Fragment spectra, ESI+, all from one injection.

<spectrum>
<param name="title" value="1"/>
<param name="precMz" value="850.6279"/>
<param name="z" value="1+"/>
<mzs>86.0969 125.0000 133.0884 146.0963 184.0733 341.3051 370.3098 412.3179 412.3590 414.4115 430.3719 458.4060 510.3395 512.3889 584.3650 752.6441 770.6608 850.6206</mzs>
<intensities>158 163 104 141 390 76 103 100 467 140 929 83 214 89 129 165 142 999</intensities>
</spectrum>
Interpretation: Small ions: 146.0963 C10H12N+, 86.0969 C5H12N+. RT = 3.0 min

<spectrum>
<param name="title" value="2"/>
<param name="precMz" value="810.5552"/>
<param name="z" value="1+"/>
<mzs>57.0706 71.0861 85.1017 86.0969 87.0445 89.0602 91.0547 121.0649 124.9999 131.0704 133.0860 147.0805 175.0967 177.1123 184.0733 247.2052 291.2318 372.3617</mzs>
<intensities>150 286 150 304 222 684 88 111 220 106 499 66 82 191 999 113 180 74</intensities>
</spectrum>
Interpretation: Small ions: 91.0547 C7H7+, 89.0602 C4H9O2+, 87.0445 C4H7O2+, 86.0969 C5H12N+, 85.1017 C6H13+, 71.0861 C5H11+, 57.0706 C4H9+. Possible markers: 89.0602 (polyethylene glycol unit). RT = 3.0 min

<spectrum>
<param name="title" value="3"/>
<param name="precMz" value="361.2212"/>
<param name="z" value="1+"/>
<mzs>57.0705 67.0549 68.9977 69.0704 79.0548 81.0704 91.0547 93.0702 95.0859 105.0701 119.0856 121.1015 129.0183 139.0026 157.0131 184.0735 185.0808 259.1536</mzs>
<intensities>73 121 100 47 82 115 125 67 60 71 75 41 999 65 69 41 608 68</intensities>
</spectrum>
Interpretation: [M+H]+ of C18H32O7; a weak lead is Tributyl citrate, CCCCOC(=O)CC(O)(CC(=O)OCCCC)C(=O)OCCCC or something close to it. This scan alone may not settle the call. Estimated probability 0.58. RT = 3.1 min.
Peak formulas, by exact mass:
57.0705 C4H9+
67.0549 C5H7+
68.9977 C3HO2+
69.0704 C5H9+
79.0548 C6H7+
81.0704 C6H9+
91.0547 C7H7+
93.0702 C7H9+
95.0859 C7H11+
105.0701 C8H9+
119.0856 C9H11+
121.1015 C9H13+
129.0183 C5H5O4+
157.0131 C6H5O5+
185.0808 C9H13O4+ (loss of C9H20O3)

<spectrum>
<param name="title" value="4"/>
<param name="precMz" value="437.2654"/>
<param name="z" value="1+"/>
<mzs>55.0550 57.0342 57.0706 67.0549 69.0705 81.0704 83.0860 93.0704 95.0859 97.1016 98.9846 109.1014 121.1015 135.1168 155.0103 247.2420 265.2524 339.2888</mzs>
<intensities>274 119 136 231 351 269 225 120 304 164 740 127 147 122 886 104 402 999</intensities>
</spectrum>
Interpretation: The ion is C21H42O7P+. Estimated probability 1.00. RT = 3.0 min.
Peak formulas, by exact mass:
55.0550 C4H7+
57.0342 C3H5O+
57.0706 C4H9+
67.0549 C5H7+
69.0705 C5H9+
81.0704 C6H9+
83.0860 C6H11+
93.0704 C7H9+
95.0859 C7H11+
97.1016 C7H13+
98.9846 H4O4P+
109.1014 C8H13+
121.1015 C9H13+
135.1168 C10H15+
155.0103 C3H8O5P+
247.2420 C18H31+ (loss of C3H11O7P)
265.2524 C18H33O+ (loss of C3H9O6P)

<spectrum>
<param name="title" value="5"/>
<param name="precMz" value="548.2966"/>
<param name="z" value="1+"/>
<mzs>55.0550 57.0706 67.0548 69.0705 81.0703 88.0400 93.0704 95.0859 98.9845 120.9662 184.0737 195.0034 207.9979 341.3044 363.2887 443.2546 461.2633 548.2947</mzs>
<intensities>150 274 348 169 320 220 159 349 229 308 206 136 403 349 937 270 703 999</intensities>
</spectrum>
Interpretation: Likely the lipid LPS 18:0 (C24H48NO9P, [M+Na]+). Estimated probability 0.89. RT = 2.9 min.
Peak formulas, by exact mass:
55.0550 C4H7+
57.0706 C4H9+
67.0548 C5H7+
69.0705 C5H9+
81.0703 C6H9+
88.0400 C3H6NO2+
93.0704 C7H9+
95.0859 C7H11+
195.0034 C3H9NaO6P+
207.9979 C3H8NNaO6P+
363.2887 C21H40NaO3+ (loss of C3H8NO6P)
443.2546 C21H41NaO6P+ (loss of C3H7NO3)
548.2947 precursor

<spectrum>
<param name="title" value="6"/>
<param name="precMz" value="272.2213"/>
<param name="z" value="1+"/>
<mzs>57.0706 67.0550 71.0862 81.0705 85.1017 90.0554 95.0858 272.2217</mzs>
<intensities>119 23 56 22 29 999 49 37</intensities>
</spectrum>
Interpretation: C15H30NO3+; most likely C15H29NO3 as [M+H]+. No structure assigned. Estimated probability 0.97. RT = 2.9 min.
Candidates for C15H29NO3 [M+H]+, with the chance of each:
2-(dodecanoylamino)propanoic acid, CCCCCCCCCCCC(=O)NC(C)C(=O)O 0.30
N-Dodecanoyl-N-methylglycine, CCCCCCCCCCCC(=O)N(C)CC(=O)O 0.13
something else 0.57
Peak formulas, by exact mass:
57.0706 C4H9+
71.0862 C5H11+
90.0554 C3H8NO2+ (loss of C12H22O)
95.0858 C7H11+ (loss of C8H19NO3)
272.2217 precursor

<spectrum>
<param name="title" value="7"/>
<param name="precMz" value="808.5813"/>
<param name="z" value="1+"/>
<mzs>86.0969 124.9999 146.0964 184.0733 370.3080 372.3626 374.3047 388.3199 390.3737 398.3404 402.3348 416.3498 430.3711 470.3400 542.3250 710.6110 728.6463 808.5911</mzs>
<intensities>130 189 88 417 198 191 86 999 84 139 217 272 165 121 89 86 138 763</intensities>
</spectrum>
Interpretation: Tentatively the lipid PC 38:5 (C46H82NO8P, [M+H]+). Estimated probability 0.51. RT = 3.1 min.
Peak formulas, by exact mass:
86.0969 C5H12N+
124.9999 C2H6O4P+
146.0964 C10H12N+
184.0733 C5H15NO4P+
372.3626 C26H46N+
390.3737 C26H48NO+
430.3711 C28H48NO2+
470.3400 C26H49NO4P+
542.3250 C28H49NO7P+
710.6110 C46H80NO4+ (loss of H3PO4)
808.5911 precursor

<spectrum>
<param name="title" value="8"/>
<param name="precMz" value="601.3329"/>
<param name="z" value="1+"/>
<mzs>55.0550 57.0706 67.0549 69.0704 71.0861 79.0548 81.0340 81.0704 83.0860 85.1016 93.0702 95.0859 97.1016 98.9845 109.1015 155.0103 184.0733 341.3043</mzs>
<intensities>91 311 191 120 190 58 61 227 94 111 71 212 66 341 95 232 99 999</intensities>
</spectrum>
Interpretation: The ion is C27H54O12P+. Likely class: Glycerophospholipids. Estimated probability 0.99. RT = 3.0 min.
Peak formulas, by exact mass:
55.0550 C4H7+
57.0706 C4H9+
67.0549 C5H7+
69.0704 C5H9+
71.0861 C5H11+
79.0548 C6H7+
81.0340 C5H5O+
81.0704 C6H9+
83.0860 C6H11+
85.1016 C6H13+
93.0702 C7H9+
95.0859 C7H11+
97.1016 C7H13+
98.9845 H4O4P+
109.1015 C8H13+
155.0103 C3H8O5P+

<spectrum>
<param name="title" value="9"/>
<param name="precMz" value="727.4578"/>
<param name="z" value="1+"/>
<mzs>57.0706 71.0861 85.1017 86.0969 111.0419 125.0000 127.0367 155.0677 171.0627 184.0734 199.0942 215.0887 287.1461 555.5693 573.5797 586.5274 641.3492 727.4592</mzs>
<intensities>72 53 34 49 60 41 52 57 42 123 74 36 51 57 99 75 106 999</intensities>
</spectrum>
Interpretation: Small ions: 86.0969 C5H12N+, 85.1017 C6H13+, 71.0861 C5H11+, 57.0706 C4H9+. RT = 3.0 min

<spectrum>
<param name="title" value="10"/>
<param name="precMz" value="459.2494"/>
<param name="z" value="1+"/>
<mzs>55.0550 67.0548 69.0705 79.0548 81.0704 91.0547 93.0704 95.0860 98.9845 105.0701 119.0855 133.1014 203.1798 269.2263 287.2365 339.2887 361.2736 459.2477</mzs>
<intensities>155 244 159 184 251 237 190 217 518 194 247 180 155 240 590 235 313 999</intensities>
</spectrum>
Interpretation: Losses from the precursor: H3PO4 to 361.2736. Ranked ion formulas (unconfirmed): C23H40O7P+ (95% of fragment height). Top candidate: [M+H]+ of C23H39O7P. Under C23H40O7P+: peaks explained: 361.2736 C23H37O3+, 287.2365 C20H31O+, 269.2263 C20H29+, 203.1798 C15H23+, 133.1014 C10H13+, 119.0855 C9H11+, 105.0701 C8H9+, 98.9845 H4O4P+, 95.0860 C7H11+, 93.0704 C7H9+, 91.0547 C7H7+, 81.0704 C6H9+, 79.0548 C6H7+, 69.0705 C5H9+, 67.0548 C5H7+, 55.0550 C4H7+. RT = 3.0 min

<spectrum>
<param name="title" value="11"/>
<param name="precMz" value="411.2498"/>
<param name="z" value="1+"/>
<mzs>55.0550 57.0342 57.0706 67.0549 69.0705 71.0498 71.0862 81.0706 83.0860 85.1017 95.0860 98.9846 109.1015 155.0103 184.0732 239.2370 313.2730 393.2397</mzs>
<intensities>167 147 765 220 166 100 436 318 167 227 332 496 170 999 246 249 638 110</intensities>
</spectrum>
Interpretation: Likely the lipid LPA 16:0 (C19H39O7P, [M+H]+). Estimated probability 0.80. RT = 3.0 min.
Peak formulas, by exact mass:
55.0550 C4H7+
57.0342 C3H5O+
57.0706 C4H9+
67.0549 C5H7+
69.0705 C5H9+
71.0498 C4H7O+
71.0862 C5H11+
81.0706 C6H9+
83.0860 C6H11+
85.1017 C6H13+
95.0860 C7H11+
98.9846 H4O4P+
109.1015 C8H13+
155.0103 C3H8O5P+
184.0732 C9H12O4+•
239.2370 C16H31O+ (loss of C3H9O6P)
393.2397 C19H38O6P+ (loss of H2O)

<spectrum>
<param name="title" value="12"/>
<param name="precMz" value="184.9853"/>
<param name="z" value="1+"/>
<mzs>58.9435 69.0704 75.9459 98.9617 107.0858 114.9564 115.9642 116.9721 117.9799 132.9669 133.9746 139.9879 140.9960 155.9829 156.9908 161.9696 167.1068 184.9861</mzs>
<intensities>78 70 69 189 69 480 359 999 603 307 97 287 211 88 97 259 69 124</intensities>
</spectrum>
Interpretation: Likely inorganic or metal-containing ion. Estimated probability 0.80. RT = 3.0 min

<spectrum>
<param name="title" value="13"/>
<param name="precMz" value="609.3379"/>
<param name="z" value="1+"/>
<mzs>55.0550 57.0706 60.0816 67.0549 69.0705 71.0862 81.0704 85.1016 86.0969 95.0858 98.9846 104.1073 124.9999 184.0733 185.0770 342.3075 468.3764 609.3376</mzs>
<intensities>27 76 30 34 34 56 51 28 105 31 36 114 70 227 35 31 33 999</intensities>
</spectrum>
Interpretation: Small ions: 104.1073 C5H14NO+, 95.0858 C7H11+, 86.0969 C5H12N+, 85.1016 C6H13+, 81.0704 C6H9+, 71.0862 C5H11+, 69.0705 C5H9+, 67.0549 C5H7+, 60.0816 C3H10N+, 57.0706 C4H9+, 55.0550 C4H7+. Possible markers: 104.1073 (choline). RT = 3.1 min

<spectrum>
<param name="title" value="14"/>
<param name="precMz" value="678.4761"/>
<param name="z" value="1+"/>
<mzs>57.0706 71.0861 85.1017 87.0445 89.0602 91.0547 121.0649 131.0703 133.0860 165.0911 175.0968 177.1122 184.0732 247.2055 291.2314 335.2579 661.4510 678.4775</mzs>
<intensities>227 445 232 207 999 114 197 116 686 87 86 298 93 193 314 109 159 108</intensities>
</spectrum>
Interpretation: [M+NH4]+ of C35H64O11; a weak lead is CCCCCCCCCc1ccc(OCCOCCOCCOCCOCCOCCOCCOCCOCCOCCO)cc1 or something close to it. Estimated probability 0.52. RT = 3.0 min.
Candidates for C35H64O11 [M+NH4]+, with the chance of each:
CCCCCCCCCc1ccc(OCCOCCOCCOCCOCCOCCOCCOCCOCCOCCO)cc1 0.17
CCCCCCC(C)(C)c1ccc(OCCOCCOCCOCCOCCOCCOCCOCCOCCOCCO)cc1 0.14
CC(C)CC(C)CC(C)c1ccc(OCCOCCOCCOCCOCCOCCOCCOCCOCCOCCO)cc1 0.06
something else 0.63
Peak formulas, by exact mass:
57.0706 C4H9+
71.0861 C5H11+
85.1017 C6H13+
87.0445 C4H7O2+
89.0602 C4H9O2+
91.0547 C7H7+
121.0649 C8H9O+
131.0703 C6H11O3+
133.0860 C6H13O3+
165.0911 C10H13O2+
175.0968 C8H15O4+
177.1122 C8H17O4+
247.2055 C17H27O+
291.2314 C19H31O2+
335.2579 C21H35O3+
678.4775 precursor

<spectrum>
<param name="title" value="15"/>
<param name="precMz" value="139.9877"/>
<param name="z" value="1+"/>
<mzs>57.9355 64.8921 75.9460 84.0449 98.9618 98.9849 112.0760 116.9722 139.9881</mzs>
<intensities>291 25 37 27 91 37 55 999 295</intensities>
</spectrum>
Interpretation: Likely inorganic or metal-containing ion. Estimated probability 0.80. RT = 2.9 min

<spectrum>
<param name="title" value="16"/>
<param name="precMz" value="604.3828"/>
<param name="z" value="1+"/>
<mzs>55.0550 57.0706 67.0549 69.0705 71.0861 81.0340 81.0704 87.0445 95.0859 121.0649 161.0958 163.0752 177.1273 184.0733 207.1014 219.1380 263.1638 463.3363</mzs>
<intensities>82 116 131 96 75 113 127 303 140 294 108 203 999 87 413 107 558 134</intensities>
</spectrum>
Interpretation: Tentatively Cc1cc(CCC(=O)OCCOCCOCCOC(=O)CCc2cc(C)c(O)c(C(C)(C)C)c2)cc(C(C)(C)C)c1O (C34H50O8, [M+NH4]+). Estimated probability 0.58. RT = 3.1 min.
Candidates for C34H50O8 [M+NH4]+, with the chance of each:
Cc1cc(CCC(=O)OCCOCCOCCOC(=O)CCc2cc(C)c(O)c(C(C)(C)C)c2)cc(C(C)(C)C)c1O 0.58
something else 0.42
Peak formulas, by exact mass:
55.0550 C4H7+
57.0706 C4H9+
67.0549 C5H7+
69.0705 C5H9+
71.0861 C5H11+
81.0340 C5H5O+
81.0704 C6H9+
87.0445 C4H7O2+
95.0859 C7H11+
121.0649 C8H9O+
161.0958 C11H13O+
163.0752 C10H11O2+
177.1273 C12H17O+
207.1014 C12H15O3+
219.1380 C14H19O2+
263.1638 C16H23O3+

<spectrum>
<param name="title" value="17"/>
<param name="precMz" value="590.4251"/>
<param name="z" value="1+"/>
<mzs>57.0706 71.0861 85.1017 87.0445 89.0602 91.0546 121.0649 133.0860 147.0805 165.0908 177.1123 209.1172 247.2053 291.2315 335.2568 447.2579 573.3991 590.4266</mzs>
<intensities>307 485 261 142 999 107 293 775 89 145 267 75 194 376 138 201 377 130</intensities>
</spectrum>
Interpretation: [M+NH4]+ of C31H56O9; a weak lead is CCCCCCCCCc1ccc(OCCOCCOCCOCCOCCOCCOCCOCCO)cc1 or something close to it. Estimated probability 0.51. RT = 3.1 min.
Candidates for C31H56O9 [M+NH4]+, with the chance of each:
CCCCCCCCCc1ccc(OCCOCCOCCOCCOCCOCCOCCOCCO)cc1 0.30
CCCCCCC(C)(C)c1ccc(OCCOCCOCCOCCOCCOCCOCCOCCO)cc1 0.15
CCC(C)CCC(CC)c1ccc(OCCOCCOCCOCCOCCOCCOCCOCCO)cc1 0.03
something else 0.52
Peak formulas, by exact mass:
57.0706 C4H9+
71.0861 C5H11+
85.1017 C6H13+
87.0445 C4H7O2+
91.0546 C7H7+
121.0649 C8H9O+
147.0805 C10H11O+
165.0908 C10H13O2+
209.1172 C12H17O3+
247.2053 C17H27O+
291.2315 C19H31O2+
573.3991 C31H57O9+ (loss of NH3)
590.4266 precursor

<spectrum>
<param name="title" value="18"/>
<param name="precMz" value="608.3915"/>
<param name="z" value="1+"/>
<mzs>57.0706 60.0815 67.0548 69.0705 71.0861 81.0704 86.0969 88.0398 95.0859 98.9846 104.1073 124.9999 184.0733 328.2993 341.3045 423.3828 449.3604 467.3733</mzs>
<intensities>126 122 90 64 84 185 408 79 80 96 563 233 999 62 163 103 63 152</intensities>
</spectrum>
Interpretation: Best ion formula, uncertain: C30H59NO9P+. Estimated probability 0.83. RT = 3.1 min.
Peak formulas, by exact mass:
57.0706 C4H9+
60.0815 C3H10N+
67.0548 C5H7+
69.0705 C5H9+
71.0861 C5H11+
81.0704 C6H9+
86.0969 C5H12N+
88.0398 C3H6NO2+
95.0859 C7H11+
98.9846 H4O4P+
104.1073 C5H14NO+
124.9999 C2H6O4P+
184.0733 C5H15NO4P+
341.3045 C21H41O3+
423.3828 C27H51O3+ (loss of C3H8NO6P)
467.3733 C28H51O5+ (loss of C2H8NO4P)

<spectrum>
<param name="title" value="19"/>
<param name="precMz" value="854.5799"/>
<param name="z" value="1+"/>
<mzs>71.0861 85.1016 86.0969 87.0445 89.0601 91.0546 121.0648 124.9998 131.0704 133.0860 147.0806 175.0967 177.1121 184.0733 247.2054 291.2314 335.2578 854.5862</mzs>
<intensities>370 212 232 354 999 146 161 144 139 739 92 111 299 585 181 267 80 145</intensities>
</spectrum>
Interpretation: Small ions: 91.0546 C7H7+, 89.0601 C4H9O2+, 87.0445 C4H7O2+, 86.0969 C5H12N+, 85.1016 C6H13+, 71.0861 C5H11+. Possible markers: 89.0601 (polyethylene glycol unit). RT = 3.0 min

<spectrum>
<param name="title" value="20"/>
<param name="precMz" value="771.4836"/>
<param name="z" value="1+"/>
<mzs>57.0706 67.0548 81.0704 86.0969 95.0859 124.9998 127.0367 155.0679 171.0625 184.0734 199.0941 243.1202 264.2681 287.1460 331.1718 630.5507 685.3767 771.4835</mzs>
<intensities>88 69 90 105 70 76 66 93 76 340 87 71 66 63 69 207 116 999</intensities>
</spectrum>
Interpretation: Small ions: 95.0859 C7H11+, 86.0969 C5H12N+, 81.0704 C6H9+, 67.0548 C5H7+, 57.0706 C4H9+. RT = 3.0 min

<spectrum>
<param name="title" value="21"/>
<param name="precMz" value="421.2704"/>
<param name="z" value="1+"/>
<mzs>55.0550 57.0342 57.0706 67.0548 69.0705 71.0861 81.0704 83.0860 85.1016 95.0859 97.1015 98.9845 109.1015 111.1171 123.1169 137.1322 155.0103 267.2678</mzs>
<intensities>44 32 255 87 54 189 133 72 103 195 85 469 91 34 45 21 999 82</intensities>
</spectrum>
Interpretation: Best ion formula, uncertain: C21H42O6P+. Estimated probability 0.74. RT = 3.1 min.
Candidates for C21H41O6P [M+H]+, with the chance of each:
CPA(18:0/0:0), CCCCCCCCCCCCCCCCCC(=O)OCC1COP(=O)(O)O1 0.41
something else 0.59
Peak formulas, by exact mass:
55.0550 C4H7+
57.0706 C4H9+
67.0548 C5H7+
69.0705 C5H9+
71.0861 C5H11+
81.0704 C6H9+
83.0860 C6H11+
85.1016 C6H13+
95.0859 C7H11+
97.1015 C7H13+
98.9845 H4O4P+
109.1015 C8H13+
123.1169 C9H15+
155.0103 C3H8O5P+

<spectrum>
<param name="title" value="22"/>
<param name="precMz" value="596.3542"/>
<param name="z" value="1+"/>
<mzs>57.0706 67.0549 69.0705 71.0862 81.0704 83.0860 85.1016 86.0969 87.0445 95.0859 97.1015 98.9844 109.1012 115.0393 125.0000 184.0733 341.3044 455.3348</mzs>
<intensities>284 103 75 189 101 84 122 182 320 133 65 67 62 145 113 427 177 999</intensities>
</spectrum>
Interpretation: The ion is C28H55NO10P+. Likely class: Glycerophospholipids. Estimated probability 1.00. RT = 3.0 min.
Peak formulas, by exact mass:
57.0706 C4H9+
67.0549 C5H7+
69.0705 C5H9+
71.0862 C5H11+
81.0704 C6H9+
83.0860 C6H11+
85.1016 C6H13+
86.0969 C5H12N+
87.0445 C4H7O2+
95.0859 C7H11+
97.1015 C7H13+
98.9844 H4O4P+
109.1012 C8H13+
115.0393 C5H7O3+
125.0000 C2H6O4P+
184.0733 C5H15NO4P+

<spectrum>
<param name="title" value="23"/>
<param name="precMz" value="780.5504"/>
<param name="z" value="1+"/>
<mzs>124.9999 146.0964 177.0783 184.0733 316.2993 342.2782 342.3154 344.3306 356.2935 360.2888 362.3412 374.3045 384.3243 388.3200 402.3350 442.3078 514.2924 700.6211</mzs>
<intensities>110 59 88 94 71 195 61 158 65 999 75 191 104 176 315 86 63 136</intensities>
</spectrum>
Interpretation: Best ion formula, uncertain: C42H80NNaO8P+. This scan alone may not settle the call. Estimated probability 0.65. RT = 3.0 min.
Peak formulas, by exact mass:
146.0964 C10H12N+
316.2993 C20H39NNa+
342.2782 C21H37NNaO+
344.3306 C22H43NNa+
356.2935 C22H39NNaO+
360.2888 C21H39NNaO2+
374.3045 C22H41NNaO2+
384.3243 C24H43NNaO+
388.3200 C23H43NNaO2+
402.3350 C24H45NNaO2+

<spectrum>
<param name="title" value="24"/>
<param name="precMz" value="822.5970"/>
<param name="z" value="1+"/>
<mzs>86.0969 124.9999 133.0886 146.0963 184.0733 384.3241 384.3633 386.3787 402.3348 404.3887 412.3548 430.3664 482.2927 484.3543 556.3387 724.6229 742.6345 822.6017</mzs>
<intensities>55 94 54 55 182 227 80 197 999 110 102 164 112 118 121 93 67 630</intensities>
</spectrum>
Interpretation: Best ion formula, uncertain: C45H86NNaO8P+. RT = 3.1 min.
Peak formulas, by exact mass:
86.0969 C5H12N+
146.0963 C10H12N+
384.3241 C24H43NNaO+
402.3348 C24H45NNaO2+
412.3548 C26H47NNaO+
430.3664 C26H49NNaO2+
556.3387 C27H52NNaO7P+
724.6229 C45H83NNaO4+ (loss of H3PO4)
742.6345 C45H85NNaO5+ (loss of HPO3)
822.6017 precursor

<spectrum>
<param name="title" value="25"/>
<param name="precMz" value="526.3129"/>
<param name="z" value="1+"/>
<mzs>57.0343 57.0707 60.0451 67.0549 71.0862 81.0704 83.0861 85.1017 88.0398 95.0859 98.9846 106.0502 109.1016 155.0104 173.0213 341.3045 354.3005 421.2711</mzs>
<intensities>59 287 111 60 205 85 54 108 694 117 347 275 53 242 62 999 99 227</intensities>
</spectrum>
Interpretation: The ion is C24H49NO9P+. Likely class: Glycerophospholipids. Estimated probability 1.00. RT = 3.0 min.
Peak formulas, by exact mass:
57.0343 C3H5O+
57.0707 C4H9+
60.0451 C2H6NO+
67.0549 C5H7+
71.0862 C5H11+
81.0704 C6H9+
83.0861 C6H11+
85.1017 C6H13+
88.0398 C3H6NO2+
95.0859 C7H11+
98.9846 H4O4P+
106.0502 C3H8NO3+
109.1016 C8H13+
155.0104 C3H8O5P+
173.0213 C3H10O6P+
354.3005 C21H40NO3+ (loss of C3H9O6P)
421.2711 C21H42O6P+ (loss of C3H7NO3)

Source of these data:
Instrument: Q Exactive Plus
This injection: run type: blank; method: C8 column, positive mode, Q Exactive Plus
Study: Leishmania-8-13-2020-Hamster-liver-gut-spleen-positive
